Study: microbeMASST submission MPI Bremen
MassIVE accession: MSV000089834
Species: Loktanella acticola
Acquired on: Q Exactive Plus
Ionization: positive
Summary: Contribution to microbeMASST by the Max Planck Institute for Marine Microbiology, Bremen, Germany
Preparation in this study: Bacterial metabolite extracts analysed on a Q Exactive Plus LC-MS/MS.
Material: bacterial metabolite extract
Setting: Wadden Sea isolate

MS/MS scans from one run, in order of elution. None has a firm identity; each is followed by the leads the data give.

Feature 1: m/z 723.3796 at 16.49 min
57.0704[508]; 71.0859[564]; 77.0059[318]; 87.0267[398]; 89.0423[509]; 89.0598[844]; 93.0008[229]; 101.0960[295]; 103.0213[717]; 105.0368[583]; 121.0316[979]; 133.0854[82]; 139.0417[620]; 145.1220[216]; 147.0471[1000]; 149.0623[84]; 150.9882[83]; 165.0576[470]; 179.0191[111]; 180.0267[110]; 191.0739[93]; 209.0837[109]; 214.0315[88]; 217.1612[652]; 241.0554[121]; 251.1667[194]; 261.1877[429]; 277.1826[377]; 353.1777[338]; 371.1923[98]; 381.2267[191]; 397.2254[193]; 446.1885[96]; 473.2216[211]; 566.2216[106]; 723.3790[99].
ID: Low-mass fragments fit 145.1220 C8H17O2+, 133.0854 C6H13O3+, 101.0960 C6H13O+, 89.0598 C4H9O2+, 71.0859 C5H11+. Possible markers: 89.0598 (polyethylene glycol unit).

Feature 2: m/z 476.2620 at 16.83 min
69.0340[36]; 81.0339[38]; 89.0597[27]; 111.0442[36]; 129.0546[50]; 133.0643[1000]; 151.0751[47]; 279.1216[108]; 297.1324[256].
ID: Best ion formula, uncertain: C26H38NO7+. (p = 0.52).
Peaks:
  m/z 297.1324 C15H21O6+ loss of C11H17NO
  m/z 279.1216 C15H19O5+ loss of C11H19NO2
  m/z 151.0751 C9H11O2+
  m/z 133.0643 C9H9O+
  m/z 129.0546 C6H9O3+

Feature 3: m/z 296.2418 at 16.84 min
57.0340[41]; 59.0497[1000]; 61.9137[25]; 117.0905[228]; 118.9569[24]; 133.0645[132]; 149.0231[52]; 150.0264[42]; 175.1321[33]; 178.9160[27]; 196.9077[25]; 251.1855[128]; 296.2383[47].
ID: Best ion formula, uncertain: C14H34NO5+. (p = 0.71).
Peaks:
  m/z 251.1855 C12H27O5+ loss of C2H7N
  m/z 117.0905 C6H13O2+ loss of C8H21NO3
  m/z 59.0497 C3H7O+
  m/z 57.0340 C3H5O+
Candidates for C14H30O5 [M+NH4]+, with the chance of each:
  CCOCC(C)OCC(C)OCC(C)OCC(C)O: 27%
  2-[2-[2-(2-ethoxypropoxy)propoxy]propoxy]propan-1-ol, CCOC(C)COC(C)COC(C)COC(C)CO: 8%
  CCOCCCOCCCOCCCOCCCO (in silico): 3%
  not listed: 62%

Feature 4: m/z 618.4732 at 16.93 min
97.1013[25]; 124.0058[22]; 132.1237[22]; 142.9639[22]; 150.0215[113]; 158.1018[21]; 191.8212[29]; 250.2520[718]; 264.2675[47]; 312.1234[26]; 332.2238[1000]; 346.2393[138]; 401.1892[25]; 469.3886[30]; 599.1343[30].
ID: [M+H]+ of C34H67NO6S; a weak lead is Flavocristamide A, CC(C)CCCCCCCCCC=CC(O)C(CS(=O)(=O)O)NC(=O)CC(O)CCCCCCCCCCCC(C)C or something close to it. Class: Fatty Acyls. (p = 0.52).
Peaks:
  m/z 346.2393 C18H36NO3S+
  m/z 332.2238 C17H34NO3S+
  m/z 264.2675 C18H34N+
  m/z 250.2520 C17H32N+
  m/z 150.0215 C4H8NO3S+
Candidates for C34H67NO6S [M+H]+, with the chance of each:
  Flavocristamide A, CC(C)CCCCCCCCCC=CC(O)C(CS(=O)(=O)O)NC(=O)CC(O)CCCCCCCCCCCC(C)C: 32%
  CCCCCCCCCCCCC=CC(O)C(CS(=O)(=O)O)NC(=O)C(O)CCCCCCCCCCCCCCC: 5%
  not listed: 63%

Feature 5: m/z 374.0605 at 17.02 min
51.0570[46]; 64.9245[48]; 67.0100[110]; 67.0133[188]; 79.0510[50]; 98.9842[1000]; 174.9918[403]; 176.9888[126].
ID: Formula candidates: C12H18NNaO9P+ (58% of fragment height).

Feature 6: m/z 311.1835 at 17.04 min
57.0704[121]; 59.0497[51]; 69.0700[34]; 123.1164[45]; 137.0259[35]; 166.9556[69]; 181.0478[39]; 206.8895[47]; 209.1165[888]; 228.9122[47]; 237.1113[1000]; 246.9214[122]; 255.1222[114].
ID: C17H27O5+; most likely C17H26O5 as [M+H]+. No structure assigned. (p = 0.80).
Peaks:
  m/z 255.1222 C13H19O5+ loss of C4H8
  m/z 237.1113 C13H17O4+ loss of C4H10O
  m/z 209.1165 C12H17O3+ loss of C5H10O2
  m/z 123.1164 C9H15+ loss of C8H12O5
  m/z 59.0497 C3H7O+
  m/z 57.0704 C4H9+

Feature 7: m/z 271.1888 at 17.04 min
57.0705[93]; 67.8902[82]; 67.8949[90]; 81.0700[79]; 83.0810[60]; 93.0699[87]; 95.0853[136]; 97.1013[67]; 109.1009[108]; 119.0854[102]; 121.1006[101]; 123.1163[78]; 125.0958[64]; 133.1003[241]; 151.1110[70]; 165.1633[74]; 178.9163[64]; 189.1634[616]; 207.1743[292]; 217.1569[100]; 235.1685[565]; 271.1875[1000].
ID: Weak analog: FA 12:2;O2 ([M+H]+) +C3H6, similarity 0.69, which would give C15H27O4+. Formula candidates: C15H27O4+ (73% of fragment height). If right, neutral C15H26O4, [M+H]+. Under C15H27O4+: fragments: 235.1685 C15H23O2+, 207.1743 C14H23O+, 189.1634 C14H21+, 165.1633 C12H21+, 151.1110 C10H15O+, 133.1003 C10H13+, 125.0958 C8H13O+, 123.1163 C9H15+, 121.1006 C9H13+, 119.0854 C9H11+, 109.1009 C8H13+, 97.1013 C7H13+, 95.0853 C7H11+, 93.0699 C7H9+, 81.0700 C6H9+, 57.0705 C4H9+. Precursor loses 2 H2O to 235.1685, CH2O2 + H2O to 207.1743.

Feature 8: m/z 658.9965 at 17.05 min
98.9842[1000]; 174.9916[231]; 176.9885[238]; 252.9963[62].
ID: Formula candidates: C15H21N2O23P2+ (96% of fragment height).

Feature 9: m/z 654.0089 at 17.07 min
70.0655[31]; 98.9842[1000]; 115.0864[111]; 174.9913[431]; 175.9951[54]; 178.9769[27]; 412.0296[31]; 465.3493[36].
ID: Best ion formula, uncertain: C18H37Cl6O8P2+. The selected precursor is its M+1 isotope peak. (p = 0.77)

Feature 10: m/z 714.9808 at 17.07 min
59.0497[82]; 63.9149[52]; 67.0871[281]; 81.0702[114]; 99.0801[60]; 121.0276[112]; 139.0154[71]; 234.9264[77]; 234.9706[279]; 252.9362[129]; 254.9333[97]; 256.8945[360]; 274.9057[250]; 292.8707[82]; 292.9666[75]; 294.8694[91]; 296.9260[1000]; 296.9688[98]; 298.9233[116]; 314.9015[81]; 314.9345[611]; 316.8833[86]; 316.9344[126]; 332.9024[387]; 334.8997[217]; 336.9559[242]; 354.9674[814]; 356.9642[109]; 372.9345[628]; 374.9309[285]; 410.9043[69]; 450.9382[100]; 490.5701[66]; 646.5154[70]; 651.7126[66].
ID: Low-mass fragments fit 99.0801 C6H11O+, 81.0702 C6H9+, 59.0497 C3H7O+.

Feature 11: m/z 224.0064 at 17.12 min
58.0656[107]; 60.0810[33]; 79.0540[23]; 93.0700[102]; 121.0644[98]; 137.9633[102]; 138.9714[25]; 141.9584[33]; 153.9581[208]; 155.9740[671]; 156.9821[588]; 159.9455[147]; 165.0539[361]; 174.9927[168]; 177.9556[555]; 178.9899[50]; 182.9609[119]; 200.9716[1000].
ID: Likely inorganic or metal-containing ion. (p = 0.80)

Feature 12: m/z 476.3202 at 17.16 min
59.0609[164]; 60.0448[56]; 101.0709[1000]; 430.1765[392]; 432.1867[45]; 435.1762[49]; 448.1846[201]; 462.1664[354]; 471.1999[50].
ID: Low-mass fragments fit 101.0709 C4H9N2O+, 60.0448 C2H6NO+.

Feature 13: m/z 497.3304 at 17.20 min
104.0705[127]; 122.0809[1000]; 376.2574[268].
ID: Low-mass fragments fit 122.0809 C4H12NO3+, 104.0705 C4H10NO2+.

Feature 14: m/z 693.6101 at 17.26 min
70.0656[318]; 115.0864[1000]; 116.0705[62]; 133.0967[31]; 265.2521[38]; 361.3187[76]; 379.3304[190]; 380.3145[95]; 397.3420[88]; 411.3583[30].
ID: C42H81N2O5+; most likely C42H80N2O5 as [M+H]+. No structure assigned. Class: Carboxylic acids and derivatives. (p = 0.98).
Peaks:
  m/z 397.3420 C23H45N2O3+
  m/z 380.3145 C23H42NO3+
  m/z 379.3304 C23H43N2O2+
  m/z 116.0705 C5H10NO2+
  m/z 115.0864 C5H11N2O+
  m/z 70.0656 C4H8N+
Candidates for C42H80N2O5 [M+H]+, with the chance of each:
  CCCCCCCCCCCCCCCC(CC(=O)NC(CCCN)C(=O)O)OC(=O)CCCCCCCCCC1CC1CCCCCC: 24%
  CCCCCCCCCC=CCCCCCCCC(=O)OC(CCCCCCCCC)CCCCCCCC(=O)NC(CCCN)C(=O)O: 3%
  CCCCCCCCC=CCCCCCCCCC(=O)OC(CCCCCCCCCCCCCCC)CC(=O)NC(CCCN)C(=O)O (in silico): 3%
  not listed: 70%

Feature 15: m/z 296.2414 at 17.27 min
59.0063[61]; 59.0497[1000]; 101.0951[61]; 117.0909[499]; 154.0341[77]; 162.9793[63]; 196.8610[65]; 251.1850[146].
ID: Best ion formula, uncertain: C14H34NO5+. (p = 0.71).
Peaks:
  m/z 251.1850 C12H27O5+ loss of C2H7N
  m/z 117.0909 C6H13O2+ loss of C8H21NO3
  m/z 101.0951 C6H13O+ loss of C8H21NO4
  m/z 59.0497 C3H7O+
Candidates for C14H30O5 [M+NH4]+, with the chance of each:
  CCOCC(C)OCC(C)OCC(C)OCC(C)O: 27%
  2-[2-[2-(2-ethoxypropoxy)propoxy]propoxy]propan-1-ol, CCOC(C)COC(C)COC(C)COC(C)CO: 8%
  CCOCCCOCCCOCCCOCCCO (in silico): 3%
  not listed: 62%

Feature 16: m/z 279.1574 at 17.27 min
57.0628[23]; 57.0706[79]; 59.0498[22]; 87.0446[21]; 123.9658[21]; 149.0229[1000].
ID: [M+H]+ of C16H22O4; probably Dibutyl phthalate, CCCCOC(=O)c1ccccc1C(=O)OCCCC or a near isomer. Class: Benzene and substituted derivatives. (p = 0.79).
Peaks:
  m/z 149.0229 C8H5O3+ loss of C8H18O
  m/z 57.0706 C4H9+
Candidates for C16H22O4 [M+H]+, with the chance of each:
  Dibutyl phthalate, CCCCOC(=O)c1ccccc1C(=O)OCCCC: 79%
  Diisobutyl phthalate, CC(C)COC(=O)c1ccccc1C(=O)OCC(C)C: 5%
  MEHP, CCCCC(CC)COC(=O)c1ccccc1C(=O)O: 3%
  not listed: 13%
